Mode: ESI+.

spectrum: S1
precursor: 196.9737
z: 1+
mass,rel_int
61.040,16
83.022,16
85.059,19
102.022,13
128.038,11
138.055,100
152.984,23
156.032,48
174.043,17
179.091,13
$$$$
Precursor loses CO2 to 152.984. Formula: undetermined. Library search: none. It comes off at 0.3 min.

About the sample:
Sample origin: Homo sapiens
Instrument: Q Exactive
Study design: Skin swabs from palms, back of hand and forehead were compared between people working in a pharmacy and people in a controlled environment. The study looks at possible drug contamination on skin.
Sample metadata: material: skin swab
Data set: Pharm vs Control Skin study
Tags: Skin, Metabolomics, Drugs
Accession: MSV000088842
